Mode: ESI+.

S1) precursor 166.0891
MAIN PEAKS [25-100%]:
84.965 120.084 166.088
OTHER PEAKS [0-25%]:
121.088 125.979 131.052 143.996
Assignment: Best ion formula, uncertain: C6H16NO2S+. A better scan would help confirm this. Estimated probability 0.73. Retention time: 0.5 min.
Peak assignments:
- 120.084 C5H14NS+ (loss of CH2O2)
- 131.052 C6H11OS+ (loss of H2O + NH3)
- 166.088 precursor

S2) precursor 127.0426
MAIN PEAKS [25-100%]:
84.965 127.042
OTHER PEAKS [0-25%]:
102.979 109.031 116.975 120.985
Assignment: Likely inorganic or metal-containing ion. Estimated probability 0.80. Retention time: 0.6 min.

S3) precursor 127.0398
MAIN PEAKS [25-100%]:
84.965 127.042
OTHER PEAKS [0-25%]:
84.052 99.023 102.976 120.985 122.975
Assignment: Likely inorganic or metal-containing ion. Estimated probability 0.80. Retention time: 0.8 min.

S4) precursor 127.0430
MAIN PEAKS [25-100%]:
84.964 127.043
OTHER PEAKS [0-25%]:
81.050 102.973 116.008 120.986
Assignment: Likely inorganic or metal-containing ion. Estimated probability 0.80. Retention time: 1.2 min.

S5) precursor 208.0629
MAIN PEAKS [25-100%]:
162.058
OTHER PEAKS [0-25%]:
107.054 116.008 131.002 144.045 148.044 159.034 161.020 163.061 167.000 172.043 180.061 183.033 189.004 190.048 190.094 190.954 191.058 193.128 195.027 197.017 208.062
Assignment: C7H14NO4S+; most likely C7H13NO4S as [M+H]+. No structure assigned. A better scan would help confirm this. Estimated probability 0.76. Retention time: 1.5 min.
Peak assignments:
- 107.054 C4H11OS+
- 162.058 C6H12NO2S+ (loss of CH2O2)
- 208.062 precursor

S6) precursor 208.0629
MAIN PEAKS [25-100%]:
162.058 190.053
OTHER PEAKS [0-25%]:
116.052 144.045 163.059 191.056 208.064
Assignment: Best ion formula, uncertain: C7H14NO4S+. A better scan would help confirm this. Estimated probability 0.70. Retention time: 1.5 min.
Peak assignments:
- 116.052 C5H10NS+ (loss of C2H4O4)
- 162.058 C6H12NO2S+ (loss of CH2O2)
- 190.053 C7H12NO3S+ (loss of H2O)
- 208.064 precursor

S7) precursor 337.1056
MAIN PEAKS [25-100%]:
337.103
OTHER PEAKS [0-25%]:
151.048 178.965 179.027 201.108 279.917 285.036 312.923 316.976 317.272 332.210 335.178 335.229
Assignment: Best ion formula, uncertain: C18H18NaO5+. Another ion of the same compound would help confirm this. Retention time: 1.8 min.

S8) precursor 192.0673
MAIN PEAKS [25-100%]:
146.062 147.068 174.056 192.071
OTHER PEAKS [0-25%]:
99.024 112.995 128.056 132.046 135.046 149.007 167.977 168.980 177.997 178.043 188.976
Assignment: Best ion formula, uncertain: C10H10NO3+. A better scan would help confirm this. Retention time: 2.1 min.

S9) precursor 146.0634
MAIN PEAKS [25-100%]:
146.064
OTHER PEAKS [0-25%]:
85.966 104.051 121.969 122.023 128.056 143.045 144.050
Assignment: Best ion formula, uncertain: C6H12NOS+. A better scan would help confirm this. Retention time: 2.1 min.

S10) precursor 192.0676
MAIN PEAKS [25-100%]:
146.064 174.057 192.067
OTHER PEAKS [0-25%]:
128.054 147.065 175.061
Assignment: Neutral losses: H2O to 174.057. Ranked ion formulas (unconfirmed): C7H14NO3S+ (32% of fragment height). If right, neutral C7H13NO3S, [M+H]+. If C7H14NO3S+: main product ions: 146.064 C6H12NOS+, 128.054 C6H10NS+. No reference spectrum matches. Retention time: 2.2 min.

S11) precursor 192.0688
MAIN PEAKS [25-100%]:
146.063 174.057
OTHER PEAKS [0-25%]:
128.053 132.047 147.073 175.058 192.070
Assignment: C7H14NO3S+; most likely C7H13NO3S as [M+H]+. No structure assigned. Likely class: Carboxylic acids and derivatives. A better scan would help confirm this. Estimated probability 0.76. Retention time: 2.2 min.
Peak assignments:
- 128.053 C6H10NS+ (loss of CH2O2 + H2O)
- 132.047 C5H10NOS+ (loss of C2H4O2)
- 146.063 C6H12NOS+ (loss of CH2O2)
- 192.070 precursor

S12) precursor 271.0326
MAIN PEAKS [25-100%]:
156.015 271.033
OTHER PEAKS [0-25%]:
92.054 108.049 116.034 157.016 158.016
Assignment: Best structure, with high confidence: sulfamethizole, Cc1nnc(NS(=O)(=O)c2ccc(N)cc2)s1 (C9H10N4O2S2, [M+H]+). Retention time: 2.2 min.

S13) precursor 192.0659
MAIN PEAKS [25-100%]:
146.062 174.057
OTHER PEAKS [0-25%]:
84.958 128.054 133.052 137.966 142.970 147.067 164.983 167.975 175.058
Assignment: Ion formula C10H10NO3+; adduct and structure open. A better scan would help confirm this. Retention time: 2.2 min.

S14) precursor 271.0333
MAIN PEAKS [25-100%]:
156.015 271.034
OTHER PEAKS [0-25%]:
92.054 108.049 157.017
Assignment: Best structure, with high confidence: sulfamethizole, Cc1nnc(NS(=O)(=O)c2ccc(N)cc2)s1 (C9H10N4O2S2, [M+H]+). Retention time: 2.2 min.

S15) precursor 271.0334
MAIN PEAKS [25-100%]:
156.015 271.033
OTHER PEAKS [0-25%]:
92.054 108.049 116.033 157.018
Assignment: Best structure, with high confidence: sulfamethizole, Cc1nnc(NS(=O)(=O)c2ccc(N)cc2)s1 (C9H10N4O2S2, [M+H]+). Retention time: 2.2 min.

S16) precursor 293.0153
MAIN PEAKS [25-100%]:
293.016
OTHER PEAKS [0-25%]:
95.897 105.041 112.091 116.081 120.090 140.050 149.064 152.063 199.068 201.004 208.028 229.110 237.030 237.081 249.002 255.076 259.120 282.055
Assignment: Best ion formula, uncertain: C9H10N4NaO2S2+. A better scan would help confirm this. Retention time: 2.2 min.

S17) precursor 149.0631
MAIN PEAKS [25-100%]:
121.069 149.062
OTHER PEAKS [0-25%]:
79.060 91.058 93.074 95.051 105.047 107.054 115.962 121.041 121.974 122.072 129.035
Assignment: Best ion formula, uncertain: C6H13O2S+. A better scan would help confirm this. Estimated probability 0.53. Retention time: 2.4 min.
Peak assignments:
- 121.069 C5H13OS+ (loss of CO)
- 149.062 precursor

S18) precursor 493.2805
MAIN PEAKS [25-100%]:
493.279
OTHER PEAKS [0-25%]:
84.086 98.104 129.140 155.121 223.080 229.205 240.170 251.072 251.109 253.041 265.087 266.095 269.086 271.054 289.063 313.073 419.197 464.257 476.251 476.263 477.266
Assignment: Tentatively O=C1C2c3cc(ccc3OC2c2ccc(O)cc2)C2CC(O)=NCCCN1CCCCNCCCN2 or a related isomer (C28H36N4O4, [M+H]+). A better scan would help confirm this. Estimated probability 0.51. Retention time: 2.4 min.
Peak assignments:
- 240.170 C12H22N3O2+
- 251.109 C17H15O2+
- 265.087 C17H13O3+
- 266.095 C20H12N+
- 419.197 C25H27N2O4+ (loss of C3H10N2)
- 464.257 C27H34N3O4+ (loss of CH3N)
- 476.251 C28H34N3O4+ (loss of NH3)
- 493.279 precursor
Chance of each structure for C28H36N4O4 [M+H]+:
- 0.34 O=C1C2c3cc(ccc3OC2c2ccc(O)cc2)C2CC(O)=NCCCN1CCCCNCCCN2
- 0.10 O=C1CC2NCCCNCCCCN(CCCN1)C(=O)C1c3c(cccc32)OC1c1ccc(O)cc1
- 0.05 O=C1CC2NCCCNCCCCN(CCCN1)C(=O)C=Cc1ccc(O)c(c1)Oc1ccc2cc1
- 0.51 not listed

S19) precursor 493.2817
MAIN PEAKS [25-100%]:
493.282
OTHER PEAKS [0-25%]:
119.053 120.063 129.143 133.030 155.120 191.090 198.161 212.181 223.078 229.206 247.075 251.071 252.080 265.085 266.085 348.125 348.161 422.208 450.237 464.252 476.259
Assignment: C28H37N4O4+; most likely C28H36N4O4 as [M+H]+. No structure assigned. Estimated probability 0.86. Retention time: 2.4 min.
Peak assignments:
- 133.030 C8H5O2+
- 198.161 C10H20N3O+
- 247.075 C17H11O2+
- 251.071 C16H11O3+
- 252.080 C19H10N+
- 265.085 C17H13O3+
- 348.125 C21H18NO4+
- 348.161 C22H22NO3+
- 422.208 C24H28N3O4+ (loss of C4H9N)
- 450.237 C26H32N3O4+ (loss of C2H5N)
- 464.252 C27H34N3O4+ (loss of CH3N)
- 493.282 precursor
Chance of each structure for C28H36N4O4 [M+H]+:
- 0.27 O=C1C2c3cc(ccc3OC2c2ccc(O)cc2)C2CC(O)=NCCCN1CCCCNCCCN2
- 0.15 O=C1CC2NCCCNCCCCN(CCCN1)C(=O)C=Cc1ccc(O)c(c1)Oc1ccc2cc1
- 0.14 O=C1CC2NCCCNCCCCN(CCCN1)C(=O)C1c3c(cccc32)OC1c1ccc(O)cc1
- 0.44 not listed

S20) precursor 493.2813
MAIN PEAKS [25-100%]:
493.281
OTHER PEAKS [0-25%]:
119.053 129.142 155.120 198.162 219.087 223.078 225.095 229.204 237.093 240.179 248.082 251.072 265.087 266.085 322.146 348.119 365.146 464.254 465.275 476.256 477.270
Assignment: C28H37N4O4+; most likely C28H36N4O4 as [M+H]+. No structure assigned. Estimated probability 0.86. Retention time: 2.5 min.
Peak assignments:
- 219.087 C10H11N4O2+
- 248.082 C15H10N3O+
- 251.072 C16H11O3+
- 265.087 C17H13O3+
- 322.146 C20H20NO3+
- 464.254 C27H34N3O4+ (loss of CH3N)
- 476.256 C28H34N3O4+ (loss of NH3)
- 493.281 precursor
Chance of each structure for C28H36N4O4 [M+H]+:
- 0.27 O=C1C2c3cc(ccc3OC2c2ccc(O)cc2)C2CC(O)=NCCCN1CCCCNCCCN2
- 0.15 O=C1CC2NCCCNCCCCN(CCCN1)C(=O)C=Cc1ccc(O)c(c1)Oc1ccc2cc1
- 0.14 O=C1CC2NCCCNCCCCN(CCCN1)C(=O)C1c3c(cccc32)OC1c1ccc(O)cc1
- 0.44 not listed

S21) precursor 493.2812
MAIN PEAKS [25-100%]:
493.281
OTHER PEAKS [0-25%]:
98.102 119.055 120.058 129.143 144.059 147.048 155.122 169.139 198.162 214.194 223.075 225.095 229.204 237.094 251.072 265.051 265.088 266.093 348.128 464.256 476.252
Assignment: Tentatively O=C1CC2NCCCNCCCCN(CCCN1)C(=O)C1c3c(cccc32)OC1c1ccc(O)cc1 or a related isomer (C28H36N4O4, [M+H]+). Estimated probability 0.50. Retention time: 2.5 min.
Peak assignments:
- 223.075 C15H11O2+
- 251.072 C16H11O3+
- 464.256 C27H34N3O4+ (loss of CH3N)
- 476.252 C28H34N3O4+ (loss of NH3)
- 493.281 precursor
Chance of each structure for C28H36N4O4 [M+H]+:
- 0.27 O=C1C2c3cc(ccc3OC2c2ccc(O)cc2)C2CC(O)=NCCCN1CCCCNCCCN2
- 0.15 O=C1CC2NCCCNCCCCN(CCCN1)C(=O)C=Cc1ccc(O)c(c1)Oc1ccc2cc1
- 0.14 O=C1CC2NCCCNCCCCN(CCCN1)C(=O)C1c3c(cccc32)OC1c1ccc(O)cc1
- 0.44 not listed

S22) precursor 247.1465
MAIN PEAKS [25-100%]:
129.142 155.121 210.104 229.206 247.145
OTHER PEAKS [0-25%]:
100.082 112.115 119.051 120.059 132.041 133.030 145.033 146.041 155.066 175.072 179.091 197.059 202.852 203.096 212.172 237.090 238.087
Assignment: Best ion formula, uncertain: C14H19N2O2+. A better scan would help confirm this. Some main peaks are unassigned, so the spectrum may be mixed. Retention time: 2.5 min.

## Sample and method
Sample origin: Homo sapiens
Mass spectrometer: impact
Extract: ethanol-water (9:1)
Material: feces
Time: day 0
Clinical group: healthy
Method: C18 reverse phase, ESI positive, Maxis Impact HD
Title: Malawi Legume Study
Tags: Stool, metabolomics
